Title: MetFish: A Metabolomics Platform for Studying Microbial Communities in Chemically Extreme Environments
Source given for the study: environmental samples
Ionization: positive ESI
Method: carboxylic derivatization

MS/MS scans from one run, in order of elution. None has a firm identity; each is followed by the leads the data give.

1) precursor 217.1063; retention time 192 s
55.0549:6[C4H7+] 55.9351:11 57.0705:8[C4H9+] 69.0705:53[C5H9+] 71.0862:5[C5H11+] 71.9298:5 72.9377:10 83.0496:8[C5H7O+] 83.0860:7[C6H11+] 85.0653:4[C5H9O+] 89.0602:22[C4H9O2+] 89.9403:4 90.9481:24 101.0600:13[C5H9O2+] 107.9506:7 108.9585:4 111.0442:58[C6H7O2+] 111.1170:51[C8H15+] 113.9639:10 125.9610:7 128.9508:37 129.0548:19[C6H9O3+ loss of C4H8O2] 129.0697:14 131.9505:10 132.9946:5 135.9453:5 146.9613:19 149.9608:13 155.0701:93[C8H11O3+ loss of C2H6O2] 157.9655:17 158.9737:4 173.0808:100[C8H13O4+ loss of C2H4O] 175.9761:15 176.9844:13 199.0962:10[C10H15O4+ loss of H2O] 217.1067:64[C10H17O5+ precursor]
ID: Ion C10H17O5+, likely [M+H]+ of C10H16O5; structure open. Confidence 0.84.
Candidates, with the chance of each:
Lactone G (AA-DEG), O=C1CCCCC(=O)OCCOCCO1 as [M+H]+ 0.30
bis(2-hydroxyethyl) hexanedioate, O=C(CCCCC(=O)OCCO)OCCO as [M+H-H2O]+ 0.10
6-[2-(2-hydroxyethoxy)ethoxy]-6-oxohexanoic acid, O=C(O)CCCCC(=O)OCCOCCO as [M+H-H2O]+ 0.03
none of these 0.57

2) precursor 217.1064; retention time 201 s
55.0549:6[C4H7+] 55.9350:11 57.0706:7[C4H9+] 69.0705:61[C5H9+] 71.0861:6[C5H11+] 71.9298:5 72.9377:11 83.0496:8[C5H7O+] 83.0860:5[C6H11+] 89.0601:25[C4H9O2+] 90.9481:29 101.0600:13[C5H9O2+] 107.9505:8 108.9586:7 111.0442:59[C6H7O2+] 111.1170:59[C8H15+] 113.9638:12 125.9610:8 128.9508:39 129.0548:18[C6H9O3+ loss of C4H8O2] 129.0697:15 129.1272:4[C8H17O+ loss of C2O4] 130.9789:4 131.9505:11 132.9945:6 135.9455:6 146.9612:23 149.9607:15 155.0701:95[C8H11O3+ loss of C2H6O2] 157.9656:20 158.9734:4 173.0807:100[C8H13O4+ loss of C2H4O] 175.9763:19 176.9845:13 199.0963:9[C10H15O4+ loss of H2O] 217.1067:65[C10H17O5+ precursor]
ID: Ion C10H17O5+, likely [M+H]+ of C10H16O5; structure open. Confidence 0.84.
Candidates, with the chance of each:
Lactone G (AA-DEG), O=C1CCCCC(=O)OCCOCCO1 as [M+H]+ 0.30
bis(2-hydroxyethyl) hexanedioate, O=C(CCCCC(=O)OCCO)OCCO as [M+H-H2O]+ 0.10
6-[2-(2-hydroxyethoxy)ethoxy]-6-oxohexanoic acid, O=C(O)CCCCC(=O)OCCOCCO as [M+H-H2O]+ 0.03
none of these 0.57

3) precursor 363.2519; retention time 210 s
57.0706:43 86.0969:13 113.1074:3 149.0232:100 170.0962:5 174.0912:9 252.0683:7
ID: By mass alone: 149.0232 C8H5O3+, 86.0969 C5H12N+. No confident formula. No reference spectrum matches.

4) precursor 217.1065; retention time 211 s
55.0549:6[C4H7+] 55.9350:13 57.0706:6[C4H9+] 69.0705:52[C5H9+] 71.0861:7[C5H11+] 71.9298:7 72.9377:12 83.0496:8[C5H7O+] 83.0861:8[C6H11+] 88.9689:5 89.0601:21[C4H9O2+] 89.9402:5 90.9481:29 101.0600:13[C5H9O2+] 107.9506:8 108.9584:6 111.0442:58[C6H7O2+] 111.1170:49[C8H15+] 113.9638:11 125.9611:10 128.9507:47 129.0547:19[C6H9O3+ loss of C4H8O2] 129.0696:13 131.9504:13 132.9946:5 135.9454:8 146.9612:27 149.9608:17 155.0701:89[C8H11O3+ loss of C2H6O2] 157.9655:20 158.9739:5 173.0807:100[C8H13O4+ loss of C2H4O] 175.9762:21 176.9846:12 199.0964:11[C10H15O4+ loss of H2O] 217.1065:67[C10H17O5+ precursor]
ID: Ion formula probably C10H17O5+. Confidence 0.89.

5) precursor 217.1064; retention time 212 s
55.0548:7[C4H7+] 55.9351:11 57.0705:7[C4H9+] 69.0705:56[C5H9+] 71.0860:6[C5H11+] 71.9298:7 72.9376:14 83.0496:9[C5H7O+] 83.0858:5[C6H11+] 85.1018:5[C6H13+] 89.0601:26[C4H9O2+] 90.9480:26 101.0600:12[C5H9O2+] 105.9351:4 107.9506:9 108.9586:7 111.0442:58[C6H7O2+] 111.1170:59[C8H15+] 113.9638:11 125.9609:11 128.9508:46 129.0547:18[C6H9O3+ loss of C4H8O2] 129.0697:13 131.9504:14 132.9944:7 135.9452:7 146.9612:24 149.9607:16 155.0701:92[C8H11O3+ loss of C2H6O2] 157.9657:20 158.9736:7 173.0807:100[C8H13O4+ loss of C2H4O] 175.9761:20 176.9846:14 199.0965:8[C10H15O4+ loss of H2O] 217.1066:68[C10H17O5+ precursor]
ID: Ion formula probably C10H17O5+. Confidence 0.89.

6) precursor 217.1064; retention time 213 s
55.0549:7[C4H7+] 55.9351:11 57.0705:6[C4H9+] 69.0705:51[C5H9+] 71.0860:5[C5H11+] 71.9299:7 72.9377:13 83.0497:9[C5H7O+] 83.0860:6[C6H11+] 89.0601:25[C4H9O2+] 90.9481:23 101.0600:13[C5H9O2+] 107.9506:7 108.9586:5 111.0442:59[C6H7O2+] 111.1170:48[C8H15+] 113.9637:12 116.9720:4 125.9610:9 128.9507:34 129.0549:17[C6H9O3+ loss of C4H8O2] 129.0697:15 130.9795:5 131.9504:9 131.9740:5 135.9453:7 146.9612:21 149.9605:12 155.0701:96[C8H11O3+ loss of C2H6O2] 157.9654:16 158.9745:4 173.0807:100[C8H13O4+ loss of C2H4O] 175.9763:14 176.9848:11 199.0960:9[C10H15O4+ loss of H2O] 217.1066:65[C10H17O5+ precursor]
ID: [M+H]+ of C10H16O5; a weak lead is Lactone G (AA-DEG), O=C1CCCCC(=O)OCCOCCO1 or something close to it. Confidence 0.62.
Candidates, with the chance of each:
Lactone G (AA-DEG), O=C1CCCCC(=O)OCCOCCO1 as [M+H]+ 0.31
bis(2-hydroxyethyl) hexanedioate, O=C(CCCCC(=O)OCCO)OCCO as [M+H-H2O]+ 0.07
6-[2-(2-hydroxyethoxy)ethoxy]-6-oxohexanoic acid, O=C(O)CCCCC(=O)OCCOCCO as [M+H-H2O]+ 0.06
none of these 0.56

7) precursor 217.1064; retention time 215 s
55.0549:5[C4H7+] 55.9351:11 57.0705:6[C4H9+] 69.0705:49[C5H9+] 71.0861:5[C5H11+] 71.9298:5 72.9377:11 83.0497:8[C5H7O+] 83.0860:6[C6H11+] 85.0651:4[C5H9O+] 89.0601:24[C4H9O2+] 89.9402:5 90.9481:22 101.0599:12[C5H9O2+] 107.9505:8 108.9584:5 111.0442:58[C6H7O2+] 111.1169:47[C8H15+] 113.9637:12 125.9608:8 128.9507:37 129.0547:18[C6H9O3+ loss of C4H8O2] 129.0696:14 131.9505:8 131.9740:5 132.9945:5 135.9452:7 146.9612:21 149.9603:11 155.0701:93[C8H11O3+ loss of C2H6O2] 157.9652:16 173.0806:100[C8H13O4+ loss of C2H4O] 175.9761:15 176.9847:13 199.0961:9[C10H15O4+ loss of H2O] 217.1065:60[C10H17O5+ precursor]
ID: Ion formula probably C10H17O5+. Confidence 0.86.
Candidates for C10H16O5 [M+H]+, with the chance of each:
Lactone G (AA-DEG), O=C1CCCCC(=O)OCCOCCO1 0.10
none of these 0.90

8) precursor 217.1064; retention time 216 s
55.0549:5[C4H7+] 55.9351:7 57.0705:5[C4H9+] 69.0705:50[C5H9+] 71.0861:5[C5H11+] 71.9299:5 72.9377:10 83.0495:8[C5H7O+] 83.0860:5[C6H11+] 89.0601:23[C4H9O2+] 90.9481:17 91.0546:4 101.0600:15[C5H9O2+] 107.9506:6 108.9585:4 111.0442:57[C6H7O2+] 111.1170:42[C8H15+] 113.9639:9 114.9562:4 124.9768:4 125.9610:6 128.9508:23 129.0549:17[C6H9O3+ loss of C4H8O2] 129.0697:16 131.9504:7 131.9742:4 135.9452:6 146.9613:16 149.9601:9 155.0701:91[C8H11O3+ loss of C2H6O2] 157.9649:9 173.0807:100[C8H13O4+ loss of C2H4O] 175.9762:9 176.9851:6 199.0961:8[C10H15O4+ loss of H2O] 217.1066:65[C10H17O5+ precursor]
ID: [M+H]+ of C10H16O5; a weak lead is Lactone G (AA-DEG), O=C1CCCCC(=O)OCCOCCO1 or something close to it. Confidence 0.63.
Candidates, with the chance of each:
Lactone G (AA-DEG), O=C1CCCCC(=O)OCCOCCO1 as [M+H]+ 0.32
bis(2-hydroxyethyl) hexanedioate, O=C(CCCCC(=O)OCCO)OCCO as [M+H-H2O]+ 0.07
6-[2-(2-hydroxyethoxy)ethoxy]-6-oxohexanoic acid, O=C(O)CCCCC(=O)OCCOCCO as [M+H-H2O]+ 0.06
none of these 0.55

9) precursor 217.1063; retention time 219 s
55.0548:8[C4H7+] 55.9351:13 57.0706:6[C4H9+] 69.0705:54[C5H9+] 71.0861:6[C5H11+] 71.9299:9 72.9377:13 83.0495:8[C5H7O+] 83.0860:7[C6H11+] 89.0601:26[C4H9O2+] 89.9402:6 90.9481:34 101.0599:12[C5H9O2+] 105.9351:6 107.9506:9 108.9584:7 111.0442:57[C6H7O2+] 111.1170:54[C8H15+] 113.9639:12 125.9610:10 128.9508:50 129.0549:17[C6H9O3+ loss of C4H8O2] 129.0697:15 131.9504:13 132.9945:8 135.9453:8 146.9613:32 149.9608:18 155.0701:94[C8H11O3+ loss of C2H6O2] 157.9655:24 158.9738:6 173.0807:100[C8H13O4+ loss of C2H4O] 175.9761:23 176.9843:19 199.0962:9[C10H15O4+ loss of H2O] 217.1066:63[C10H17O5+ precursor]
ID: Ion C10H17O5+, likely [M+H]+ of C10H16O5; structure open. Confidence 0.83.
Candidates, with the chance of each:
Lactone G (AA-DEG), O=C1CCCCC(=O)OCCOCCO1 as [M+H]+ 0.30
bis(2-hydroxyethyl) hexanedioate, O=C(CCCCC(=O)OCCO)OCCO as [M+H-H2O]+ 0.10
6-[2-(2-hydroxyethoxy)ethoxy]-6-oxohexanoic acid, O=C(O)CCCCC(=O)OCCOCCO as [M+H-H2O]+ 0.03
none of these 0.57

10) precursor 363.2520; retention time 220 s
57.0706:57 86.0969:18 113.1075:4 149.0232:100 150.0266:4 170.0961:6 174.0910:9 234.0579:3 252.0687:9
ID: By mass alone: 149.0232 C8H5O3+, 86.0969 C5H12N+. No confident formula. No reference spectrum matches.

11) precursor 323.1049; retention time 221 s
69.0704:3 84.0812:69[C5H10N+] 86.0969:30[C5H12N+] 98.9845:4 220.9901:100 221.9938:7 250.0159:7 306.0794:12[C15H16NO4S+ loss of NH3] 323.1065:18[C15H19N2O4S+ precursor]
ID: Ion C15H19N2O4S+, likely [M+H]+ of C15H18N2O4S; structure open. Confidence 0.70.

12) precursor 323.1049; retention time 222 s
52.0758:3 57.0705:11[C4H9+] 69.0704:6[C5H9+] 84.0813:69[C5H10N+] 84.9603:3 86.0969:34[C5H12N+] 98.9844:14 115.0224:3 123.9800:3 149.0231:6[C8H5O3+] 150.0266:4 183.9112:5 185.0339:4 185.9007:20 203.9106:15 206.9202:3 220.9902:100 221.9960:4 264.9090:4 265.8933:13 306.0790:14 323.1041:22[C15H19N2O4S+ precursor]
ID: Ion formula probably C15H19N2O4S+. A better scan would help confirm this. Confidence 0.70.

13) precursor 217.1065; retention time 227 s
55.0549:6[C4H7+] 55.9351:10 57.0705:7[C4H9+] 69.0705:54[C5H9+] 71.0861:6[C5H11+] 71.9298:8 72.9377:11 83.0496:9[C5H7O+] 83.0860:7[C6H11+] 89.0601:24[C4H9O2+] 89.9402:5 90.9481:27 101.0601:11[C5H9O2+] 105.9352:5 107.9506:8 108.9586:6 111.0442:55[C6H7O2+] 111.1170:51[C8H15+] 113.9639:11 125.9611:10 128.9507:38 129.0548:16[C6H9O3+ loss of C4H8O2] 129.0698:15 131.9505:11 131.9742:5 132.9946:5 135.9454:7 146.9612:22 149.9607:12 155.0701:91[C8H11O3+ loss of C2H6O2] 157.9654:18 173.0807:100[C8H13O4+ loss of C2H4O] 175.9763:17 176.9845:12 199.0962:9[C10H15O4+ loss of H2O] 217.1066:64[C10H17O5+ precursor]
ID: Ion formula probably C10H17O5+. Confidence 0.87.

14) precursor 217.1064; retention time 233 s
55.0548:7[C4H7+] 55.9350:15 57.0706:7[C4H9+] 69.0705:54[C5H9+] 71.0862:6[C5H11+] 71.9299:9 72.9377:16 83.0495:9[C5H7O+] 83.0860:6[C6H11+] 89.0602:25[C4H9O2+] 89.9402:7 90.9481:29 101.0602:12[C5H9O2+] 105.9350:6 107.9506:9 108.9584:10 111.0442:54[C6H7O2+] 111.1170:48[C8H15+] 113.9639:11 125.9611:11 128.9508:54 129.0548:17[C6H9O3+ loss of C4H8O2] 129.0698:14 130.9788:6 131.9504:15 135.9453:8 146.9613:29 149.9609:19 155.0701:91[C8H11O3+ loss of C2H6O2] 157.9656:25 173.0807:100[C8H13O4+ loss of C2H4O] 175.9762:24 176.9840:12 193.9867:5 199.0964:10[C10H15O4+ loss of H2O] 217.1067:64[C10H17O5+ precursor]
ID: Ion formula probably C10H17O5+. A better scan would help confirm this. Confidence 0.84.

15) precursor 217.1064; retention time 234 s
55.0549:6[C4H7+] 55.9351:12 57.0705:5[C4H9+] 69.0705:53[C5H9+] 71.0861:6[C5H11+] 71.9298:8 72.9377:12 83.0497:7[C5H7O+] 83.0860:5[C6H11+] 89.0601:24[C4H9O2+] 89.9400:8 90.9482:29 101.0599:12[C5H9O2+] 107.9506:9 108.9585:6 111.0442:57[C6H7O2+] 111.1170:53[C8H15+] 113.9639:13 125.9612:8 128.9508:46 129.0548:16[C6H9O3+ loss of C4H8O2] 129.0698:14 131.9504:14 132.9947:5 135.9453:9 146.9613:24 149.9608:17 155.0701:95[C8H11O3+ loss of C2H6O2] 157.9657:23 158.9734:5 173.0807:100[C8H13O4+ loss of C2H4O] 175.9762:21 176.9846:13 187.9766:5 199.0961:11[C10H15O4+ loss of H2O] 217.1065:67[C10H17O5+ precursor]
ID: Ion formula probably C10H17O5+. Confidence 0.85.

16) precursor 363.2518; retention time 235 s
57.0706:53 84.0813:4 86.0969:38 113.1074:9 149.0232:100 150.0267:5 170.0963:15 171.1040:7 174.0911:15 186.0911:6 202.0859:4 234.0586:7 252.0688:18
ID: By mass alone: 170.0963 C12H12N+, 149.0232 C8H5O3+, 113.1074 C6H13N2+, 86.0969 C5H12N+. No confident formula. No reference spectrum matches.
